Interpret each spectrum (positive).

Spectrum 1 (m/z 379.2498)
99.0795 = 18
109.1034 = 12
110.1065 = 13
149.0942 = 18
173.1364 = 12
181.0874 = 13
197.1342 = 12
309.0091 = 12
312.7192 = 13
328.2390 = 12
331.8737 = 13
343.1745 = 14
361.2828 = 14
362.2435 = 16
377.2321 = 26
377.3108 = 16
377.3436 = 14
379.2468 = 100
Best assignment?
Tentative composition C22H35O5+. This scan alone may not settle the call. RT 350 s.

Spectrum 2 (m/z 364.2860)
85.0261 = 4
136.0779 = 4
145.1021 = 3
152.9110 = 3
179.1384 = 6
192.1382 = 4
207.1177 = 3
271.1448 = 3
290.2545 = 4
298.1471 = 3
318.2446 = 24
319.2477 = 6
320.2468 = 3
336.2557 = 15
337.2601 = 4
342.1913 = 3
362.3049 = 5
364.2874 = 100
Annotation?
Tentative composition C22H38NO3+. RT 374 s.

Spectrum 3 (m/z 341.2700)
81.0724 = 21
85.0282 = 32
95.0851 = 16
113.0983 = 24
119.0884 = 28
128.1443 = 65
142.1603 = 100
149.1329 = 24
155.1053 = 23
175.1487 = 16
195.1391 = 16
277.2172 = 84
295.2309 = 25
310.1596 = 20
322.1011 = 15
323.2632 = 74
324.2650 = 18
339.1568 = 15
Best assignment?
Tentative composition C20H37O4+. RT 380 s.

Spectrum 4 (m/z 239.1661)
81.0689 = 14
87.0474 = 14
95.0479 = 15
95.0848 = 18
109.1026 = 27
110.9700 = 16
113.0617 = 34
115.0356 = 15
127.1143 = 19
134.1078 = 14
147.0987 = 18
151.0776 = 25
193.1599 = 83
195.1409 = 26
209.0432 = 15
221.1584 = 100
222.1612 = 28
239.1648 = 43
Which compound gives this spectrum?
Tentative composition C14H23O3+. RT 388 s.

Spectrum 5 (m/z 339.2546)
83.0480 = 12 [C5H7O+]
141.1283 = 15 [C9H17O+]
165.1299 = 12 [C11H17O+]
193.1269 = 12
229.0766 = 11
257.1823 = 16
273.1809 = 13
275.2024 = 61 [C18H27O2+ loss of C2H8O2]
276.2059 = 19
277.2182 = 16 [C18H29O2+ loss of C2H6O2]
293.2145 = 100 [C18H29O3+ loss of C2H6O]
294.2158 = 31
295.2304 = 36 [C18H31O3+ loss of C2H4O]
323.1898 = 11
323.2581 = 13
337.2542 = 26
337.2849 = 17
339.2525 = 22 [precursor]
Identity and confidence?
Tentative composition C20H35O4+. This scan alone may not settle the call. RT 429 s.

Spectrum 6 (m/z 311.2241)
79.0538 = 9 [C6H7+]
81.0683 = 10
83.0855 = 11 [C6H11+]
109.1012 = 17 [C8H13+]
121.1019 = 12 [C9H13+]
125.0972 = 20 [C8H13O+]
135.1179 = 15 [C10H15+]
177.1258 = 12
193.1245 = 100 [C12H17O2+]
194.1317 = 15
247.2419 = 22
265.2542 = 29
275.2063 = 21
277.2185 = 10
291.1976 = 26
292.1987 = 11
293.2122 = 40 [C18H29O3+ loss of H2O]
309.2087 = 10
Which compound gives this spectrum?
Tentative composition C18H31O4+. This scan alone may not settle the call. RT 441 s.
Structure candidates for C18H30O4 [M+H]+, most likely first: Plymuthipyranone B, CCCCCCCCCC1CC(=O)C(=C(O)CCC)C(=O)O1 0.10; 3-(1-hydroxyoctylidene)-6-pentyloxane-2,4-dione, CCCCCCCC(O)=C1C(=O)CC(CCCCC)OC1=O 0.04; Cephalosporolide H, CCCCCCCC1CCC2(CC3OC(=O)C(C)(C)C3O2)O1 0.04; something else 0.82

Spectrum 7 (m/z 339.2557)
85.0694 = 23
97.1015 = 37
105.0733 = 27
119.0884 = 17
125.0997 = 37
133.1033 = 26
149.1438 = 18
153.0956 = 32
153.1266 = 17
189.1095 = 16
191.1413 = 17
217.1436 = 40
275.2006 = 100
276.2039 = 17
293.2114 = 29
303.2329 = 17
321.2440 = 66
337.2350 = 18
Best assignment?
Tentative composition C20H35O4+. RT 460 s.

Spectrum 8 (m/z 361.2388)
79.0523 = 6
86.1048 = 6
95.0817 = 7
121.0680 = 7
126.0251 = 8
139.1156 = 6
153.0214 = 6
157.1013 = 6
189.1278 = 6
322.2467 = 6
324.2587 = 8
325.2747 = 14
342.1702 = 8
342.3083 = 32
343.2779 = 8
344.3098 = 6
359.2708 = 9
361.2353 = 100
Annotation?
Tentative composition C20H34NaO4+. Another ion of the same compound would help confirm this. RT 464 s.

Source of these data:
Source: Mus musculus
Acquired on: maXis
Preparation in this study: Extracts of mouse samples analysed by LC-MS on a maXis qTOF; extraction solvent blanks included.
Genotype: Cd8a knockout
Model: MUP-uPA
Study: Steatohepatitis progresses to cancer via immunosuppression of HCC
Keywords: HCC, NAFLD, NASH
